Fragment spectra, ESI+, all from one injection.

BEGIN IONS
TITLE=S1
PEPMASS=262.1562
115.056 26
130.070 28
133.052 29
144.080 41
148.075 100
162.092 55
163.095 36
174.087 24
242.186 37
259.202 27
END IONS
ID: Ion C14H20N3O2+, likely [M+H]+ of C14H19N3O2; structure open. Some main peaks are unassigned, so the spectrum may be mixed. tR 172 s.

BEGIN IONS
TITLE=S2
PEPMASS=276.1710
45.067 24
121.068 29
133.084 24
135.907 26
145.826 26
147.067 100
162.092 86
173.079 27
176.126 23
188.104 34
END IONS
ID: [M+H]+ of C15H21N3O2; best candidate, uncertain: Physostigmine, CNC(=O)Oc1ccc2c(c1)C1(C)CCN(C)C1N2C. Some main peaks are unassigned, so the spectrum may be mixed. tR 176 s.

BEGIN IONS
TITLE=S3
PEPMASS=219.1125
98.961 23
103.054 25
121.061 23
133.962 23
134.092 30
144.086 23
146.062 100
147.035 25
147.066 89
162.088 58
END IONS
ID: Ion formula probably C12H15N2O2+. Some main peaks are unassigned, so the spectrum may be mixed. tR 181 s.

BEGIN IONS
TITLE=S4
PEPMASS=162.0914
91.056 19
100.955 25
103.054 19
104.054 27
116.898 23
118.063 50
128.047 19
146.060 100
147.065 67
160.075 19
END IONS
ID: Ion C10H12NO+, likely [M+H]+ of C10H11NO; structure open. Confidence 0.86. tR 183 s.
Annotated peaks: 146.060 C9H8NO+ (loss of CH4) | 118.063 C8H8N+ (loss of C2H4O) | 103.054 C8H7+ (loss of C2H5NO) | 91.056 C7H7+ (loss of C3H5NO)

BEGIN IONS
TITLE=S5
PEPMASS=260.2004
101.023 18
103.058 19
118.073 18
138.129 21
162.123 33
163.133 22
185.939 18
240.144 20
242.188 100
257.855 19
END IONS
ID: [M+H]+ of C17H25NO; best candidate, uncertain: Vesamicol, OC1CCCCC1N1CCC(c2ccccc2)CC1. Some main peaks are unassigned, so the spectrum may be mixed. tR 191 s.

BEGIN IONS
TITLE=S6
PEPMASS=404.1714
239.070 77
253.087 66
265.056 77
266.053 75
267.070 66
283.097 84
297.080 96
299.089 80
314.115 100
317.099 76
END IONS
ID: Ion formula probably C21H26NO7+. Confidence 0.85. tR 194 s.
Annotated peaks: 317.099 C17H17O6+ (loss of C4H9NO) | 314.115 C21H16NO2+ (loss of H10O5) | 299.089 C17H15O5+ | 283.097 C17H15O4+ | 253.087 C16H13O3+ | 239.070 C15H11O3+

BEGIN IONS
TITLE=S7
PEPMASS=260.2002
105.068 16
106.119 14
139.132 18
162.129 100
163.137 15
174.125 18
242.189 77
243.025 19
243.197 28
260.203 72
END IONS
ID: [M+H]+ of C17H25NO; best candidate, uncertain: Vesamicol, OC1CCCCC1N1CCC(c2ccccc2)CC1. Class: Piperidines. Confidence 0.58. tR 195 s.
Possible structures for C17H25NO [M+H]+ (probability): Vesamicol, OC1CCCCC1N1CCC(c2ccccc2)CC1: 58% | not listed: 42%
Annotated peaks: 260.203 C17H26NO+ (precursor) | 242.189 C17H24N+ (loss of H2O) | 174.125 C12H16N+ (loss of C5H10O) | 162.129 C11H16N+ (loss of C6H10O) | 105.068 C8H9+

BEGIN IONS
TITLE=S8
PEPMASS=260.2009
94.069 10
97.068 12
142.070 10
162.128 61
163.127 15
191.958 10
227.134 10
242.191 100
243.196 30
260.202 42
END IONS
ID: [M+H]+ of C17H25NO; best candidate, uncertain: Vesamicol, OC1CCCCC1N1CCC(c2ccccc2)CC1. Class: Piperidines. Confidence 0.58. tR 197 s.
Possible structures for C17H25NO [M+H]+ (probability): Vesamicol, OC1CCCCC1N1CCC(c2ccccc2)CC1: 58% | not listed: 42%
Annotated peaks: 260.202 C17H26NO+ (precursor) | 242.191 C17H24N+ (loss of H2O) | 162.128 C11H16N+ (loss of C6H10O)

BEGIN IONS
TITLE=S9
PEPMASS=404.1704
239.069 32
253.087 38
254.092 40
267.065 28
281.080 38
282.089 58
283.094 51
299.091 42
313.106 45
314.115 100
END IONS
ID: Ion formula probably C21H26NO7+. Confidence 0.86. tR 198 s.
Annotated peaks: 314.115 C21H16NO2+ (loss of H10O5) | 313.106 C18H17O5+ (loss of C3H9NO2) | 299.091 C17H15O5+ | 283.094 C17H15O4+ | 253.087 C16H13O3+ | 239.069 C15H11O3+

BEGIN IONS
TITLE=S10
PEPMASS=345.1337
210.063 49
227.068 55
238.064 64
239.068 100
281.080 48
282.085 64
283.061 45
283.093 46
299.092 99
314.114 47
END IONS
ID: Ion C19H21O6+, likely [M+H]+ of C19H20O6; structure open. Confidence 0.78. tR 199 s.
Annotated peaks: 299.092 C17H15O5+ (loss of C2H6O) | 283.093 C17H15O4+ (loss of C2H6O2) | 283.061 C16H11O5+ (loss of C3H10O) | 281.080 C17H13O4+ (loss of C2H8O2) | 239.068 C15H11O3+ | 227.068 C14H11O3+

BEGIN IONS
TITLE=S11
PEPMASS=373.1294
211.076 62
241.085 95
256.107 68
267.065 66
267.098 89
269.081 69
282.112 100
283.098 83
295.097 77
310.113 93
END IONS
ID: Ion formula probably C20H21O7+. Confidence 0.56. tR 201 s.
Annotated peaks: 295.097 C18H15O4+ (loss of C2H6O3) | 283.098 C17H15O4+ (loss of C3H6O3) | 269.081 C16H13O4+ | 267.098 C17H15O3+ | 267.065 C16H11O4+ | 241.085 C15H13O3+ | 211.076 C14H11O2+

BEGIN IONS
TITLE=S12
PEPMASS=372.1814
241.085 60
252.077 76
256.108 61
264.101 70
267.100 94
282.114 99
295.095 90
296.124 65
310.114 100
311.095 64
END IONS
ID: The ion is C21H26NO5+. Confidence 1.00. tR 202 s.
Annotated peaks: 296.124 C18H18NO3+ (loss of C3H8O2) | 295.095 C18H15O4+ (loss of C3H11NO) | 282.114 C17H16NO3+ (loss of C4H10O2) | 267.100 C17H15O3+ | 241.085 C15H13O3+

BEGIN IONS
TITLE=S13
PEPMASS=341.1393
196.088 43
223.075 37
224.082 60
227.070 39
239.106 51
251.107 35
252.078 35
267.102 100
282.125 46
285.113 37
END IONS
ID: Ion formula probably C20H21O5+. Confidence 0.61. tR 216 s.
Annotated peaks: 285.113 C17H17O4+ (loss of C3H4O) | 267.102 C17H15O3+ (loss of C3H6O2) | 251.107 C17H15O2+ (loss of C3H6O3) | 239.106 C16H15O2+ | 227.070 C14H11O3+ | 223.075 C15H11O2+

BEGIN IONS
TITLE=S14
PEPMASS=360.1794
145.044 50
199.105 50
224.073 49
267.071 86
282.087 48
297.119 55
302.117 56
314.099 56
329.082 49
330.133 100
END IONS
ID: Ion formula probably C20H26NO5+. A better scan would help confirm this. Some main peaks are unassigned, so the spectrum may be mixed. tR 222 s.

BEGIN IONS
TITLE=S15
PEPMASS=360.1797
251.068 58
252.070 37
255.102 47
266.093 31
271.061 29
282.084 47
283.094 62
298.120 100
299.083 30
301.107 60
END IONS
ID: Ion formula probably C20H26NO5+. Some main peaks are unassigned, so the spectrum may be mixed. tR 223 s.

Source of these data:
MS platform: maXis
Preparation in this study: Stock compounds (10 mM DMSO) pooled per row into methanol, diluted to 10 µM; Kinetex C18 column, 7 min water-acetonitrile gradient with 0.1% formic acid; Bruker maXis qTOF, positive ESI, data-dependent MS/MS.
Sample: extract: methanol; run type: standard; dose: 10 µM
Study: NIH Pharmacologically Active Library
MassIVE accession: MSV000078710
